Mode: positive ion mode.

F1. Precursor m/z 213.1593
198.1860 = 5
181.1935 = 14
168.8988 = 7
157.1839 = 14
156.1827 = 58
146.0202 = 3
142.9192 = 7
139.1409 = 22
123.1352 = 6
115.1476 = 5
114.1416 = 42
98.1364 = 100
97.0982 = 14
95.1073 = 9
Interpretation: Ion formula C11H21N2O2+; adduct and structure open. This scan alone may not settle the call. Much of the strong signal is not assigned to this ion. tR 1157 s.

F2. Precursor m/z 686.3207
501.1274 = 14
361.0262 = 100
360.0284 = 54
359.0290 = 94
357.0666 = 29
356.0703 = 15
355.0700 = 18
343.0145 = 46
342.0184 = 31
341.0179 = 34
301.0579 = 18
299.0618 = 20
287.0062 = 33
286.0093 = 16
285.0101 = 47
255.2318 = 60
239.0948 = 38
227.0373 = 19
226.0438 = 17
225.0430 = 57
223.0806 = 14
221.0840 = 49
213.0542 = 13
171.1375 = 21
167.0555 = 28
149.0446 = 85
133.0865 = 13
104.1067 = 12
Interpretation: Small ions: 104.1067 C5H14NO+. tR 1177 s.

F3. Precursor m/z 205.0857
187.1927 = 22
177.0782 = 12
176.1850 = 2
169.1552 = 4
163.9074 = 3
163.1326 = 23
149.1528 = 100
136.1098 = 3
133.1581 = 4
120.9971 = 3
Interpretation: Ion formula C12H13O3+; adduct and structure open. This scan alone may not settle the call. Much of the strong signal is not assigned to this ion. tR 1199 s.

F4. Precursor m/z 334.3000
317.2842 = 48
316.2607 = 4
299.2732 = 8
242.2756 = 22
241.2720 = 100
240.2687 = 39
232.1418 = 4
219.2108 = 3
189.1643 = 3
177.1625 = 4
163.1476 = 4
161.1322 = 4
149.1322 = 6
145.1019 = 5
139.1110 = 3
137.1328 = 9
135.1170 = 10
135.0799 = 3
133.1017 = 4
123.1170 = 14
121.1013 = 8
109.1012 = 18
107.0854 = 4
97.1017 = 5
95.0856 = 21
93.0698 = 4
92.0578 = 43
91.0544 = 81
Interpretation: Small ions: 123.1170 C9H15+, 121.1013 C9H13+, 109.1012 C8H13+, 95.0856 C7H11+, 91.0544 C7H7+. tR 1163 s.

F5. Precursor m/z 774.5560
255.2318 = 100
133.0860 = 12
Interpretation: Tentatively CCCCCCCCCCCCCC(=O)OCCOCCOCCOCCOCCOCCOCCOCCOCCOCCOCCOCCO or a related isomer (C38H76O14, [M+NH4]+). Estimated probability 0.51. tR 1174 s.
Possible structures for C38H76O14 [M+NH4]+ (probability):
  0.51 CCCCCCCCCCCCCC(=O)OCCOCCOCCOCCOCCOCCOCCOCCOCCOCCOCCOCCO
  0.49 not listed
Annotated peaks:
  255.2318: C16H31O2+
  133.0860: C6H13O3+

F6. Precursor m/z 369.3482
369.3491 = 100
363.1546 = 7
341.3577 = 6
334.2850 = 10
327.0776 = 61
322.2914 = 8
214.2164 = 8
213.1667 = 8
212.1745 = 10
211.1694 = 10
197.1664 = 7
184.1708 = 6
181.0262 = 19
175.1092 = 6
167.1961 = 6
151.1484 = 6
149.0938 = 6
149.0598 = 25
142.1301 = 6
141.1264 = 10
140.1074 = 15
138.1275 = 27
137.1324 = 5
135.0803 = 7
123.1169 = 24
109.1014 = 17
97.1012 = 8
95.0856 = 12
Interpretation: Small ions: 151.1484 C11H19+, 138.1275 C9H16N+, 137.1324 C10H17+, 123.1169 C9H15+, 109.1014 C8H13+, 97.1012 C7H13+, 95.0856 C7H11+. tR 1167 s.

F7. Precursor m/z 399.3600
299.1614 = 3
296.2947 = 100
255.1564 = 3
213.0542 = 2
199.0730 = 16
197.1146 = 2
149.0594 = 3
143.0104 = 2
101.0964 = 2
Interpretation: Likely pendecamaine, CCCCCCCCCCCCCCCC(=O)NCCC[N+](C)(C)CC(=O)[O-] or a close isomer (C23H46N2O3, [M+H]+). Class: Carboxylic acids and derivatives. Estimated probability 0.81. tR 1154 s.
Possible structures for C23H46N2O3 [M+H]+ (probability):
  0.81 pendecamaine, CCCCCCCCCCCCCCCC(=O)NCCC[N+](C)(C)CC(=O)[O-]
  0.19 not listed
Annotated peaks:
  296.2947: C19H38NO+

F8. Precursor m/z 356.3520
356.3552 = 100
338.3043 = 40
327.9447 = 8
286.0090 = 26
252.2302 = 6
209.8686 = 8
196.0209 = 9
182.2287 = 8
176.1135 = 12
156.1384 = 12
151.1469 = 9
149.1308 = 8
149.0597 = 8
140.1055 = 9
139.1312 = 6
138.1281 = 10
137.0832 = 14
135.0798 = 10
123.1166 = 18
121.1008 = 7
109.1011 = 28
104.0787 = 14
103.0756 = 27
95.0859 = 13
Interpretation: Ion formula probably C22H46NO2+. This scan alone may not settle the call. tR 1176 s.

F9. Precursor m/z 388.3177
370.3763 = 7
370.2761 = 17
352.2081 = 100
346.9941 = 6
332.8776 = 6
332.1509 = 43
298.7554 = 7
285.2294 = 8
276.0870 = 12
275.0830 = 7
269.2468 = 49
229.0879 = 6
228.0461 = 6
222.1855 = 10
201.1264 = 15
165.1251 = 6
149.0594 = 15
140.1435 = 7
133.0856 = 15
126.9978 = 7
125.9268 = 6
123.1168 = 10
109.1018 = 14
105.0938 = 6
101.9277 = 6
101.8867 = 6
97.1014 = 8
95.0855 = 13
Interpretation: Small ions: 140.1435 C9H18N+, 123.1168 C9H15+, 109.1018 C8H13+, 97.1014 C7H13+, 95.0855 C7H11+. tR 1169 s.

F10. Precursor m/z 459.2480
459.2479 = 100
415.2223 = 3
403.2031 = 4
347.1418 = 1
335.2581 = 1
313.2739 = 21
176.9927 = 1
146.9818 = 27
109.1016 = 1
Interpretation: Tentatively C=COP(=O)(O)OCC(O)COC(=O)CCCCCCCCCCCCCCC or a related isomer (C21H41O7P, [M+Na]+). Class: Glycerophospholipids. Estimated probability 0.51. tR 1188 s.
Possible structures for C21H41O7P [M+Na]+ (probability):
  0.25 C=COP(=O)(O)OCC(O)COC(=O)CCCCCCCCCCCCCCC
  0.10 CCCCCCCCCCCCCCCC(=O)OCC(O)COP1(=O)OCCO1 (in silico)
  0.65 not listed
Annotated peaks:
  459.2479: C21H41NaO7P+ precursor
  313.2739: C19H37O3+
  146.9818: C2H5NaO4P+

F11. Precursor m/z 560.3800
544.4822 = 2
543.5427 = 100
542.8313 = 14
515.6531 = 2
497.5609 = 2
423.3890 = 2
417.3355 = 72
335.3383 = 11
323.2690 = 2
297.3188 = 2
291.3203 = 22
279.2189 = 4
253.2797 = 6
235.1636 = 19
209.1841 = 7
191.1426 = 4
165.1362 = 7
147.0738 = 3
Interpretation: Ion formula probably C29H54NO9+. This scan alone may not settle the call. Much of the strong signal is not assigned to this ion. tR 1167 s.

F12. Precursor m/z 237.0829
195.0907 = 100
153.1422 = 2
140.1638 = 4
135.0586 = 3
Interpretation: Likely calcium adduct ion: CaC8H21O3S+. This scan alone may not settle the call. Estimated probability 0.91. tR 1148 s.

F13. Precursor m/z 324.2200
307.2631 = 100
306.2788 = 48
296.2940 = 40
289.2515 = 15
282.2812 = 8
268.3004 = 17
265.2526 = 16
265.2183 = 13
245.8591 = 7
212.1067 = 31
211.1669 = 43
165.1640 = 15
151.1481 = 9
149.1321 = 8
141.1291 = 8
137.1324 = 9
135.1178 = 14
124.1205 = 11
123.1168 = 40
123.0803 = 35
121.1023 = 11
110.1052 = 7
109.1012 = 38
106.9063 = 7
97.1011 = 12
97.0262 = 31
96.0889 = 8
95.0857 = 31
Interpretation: Small ions: 165.1640 C12H21+, 151.1481 C11H19+, 149.1321 C11H17+, 137.1324 C10H17+, 135.1178 C10H15+, 123.1168 C9H15+, 121.1023 C9H13+, 109.1012 C8H13+, 97.1011 C7H13+, 95.0857 C7H11+. tR 1190 s.

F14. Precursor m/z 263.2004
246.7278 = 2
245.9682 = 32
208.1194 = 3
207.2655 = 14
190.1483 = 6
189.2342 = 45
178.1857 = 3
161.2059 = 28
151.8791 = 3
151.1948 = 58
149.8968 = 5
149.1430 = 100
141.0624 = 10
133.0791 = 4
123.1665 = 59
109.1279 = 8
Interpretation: Ion formula C17H27O2+; adduct and structure open. This scan alone may not settle the call. Much of the strong signal is not assigned to this ion. tR 1194 s.

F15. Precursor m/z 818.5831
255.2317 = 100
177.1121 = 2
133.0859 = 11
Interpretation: Likely CCCCCCCCCCCCCC(=O)OCCOCCOCCOCCOCCOCCOCCOCCOCCOCCOCCOCCOCCO or a close isomer (C40H80O15, [M+NH4]+). Class: Fatty Acyls. Estimated probability 0.77. tR 1161 s.
Possible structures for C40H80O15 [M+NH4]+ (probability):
  0.77 CCCCCCCCCCCCCC(=O)OCCOCCOCCOCCOCCOCCOCCOCCOCCOCCOCCOCCOCCO
  0.23 not listed
Annotated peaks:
  255.2317: C16H31O2+
  133.0859: C6H13O3+

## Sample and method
Sample origin: Homo sapiens
MS platform: LTQ Orbitrap Velos
Study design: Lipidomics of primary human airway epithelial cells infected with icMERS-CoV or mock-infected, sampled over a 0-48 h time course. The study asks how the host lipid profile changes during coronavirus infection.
Treatment: icMERS-CoV infection
Material: primary human airway epithelial cells
Method: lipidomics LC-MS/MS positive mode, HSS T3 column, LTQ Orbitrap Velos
Time: 36 h
Dataset: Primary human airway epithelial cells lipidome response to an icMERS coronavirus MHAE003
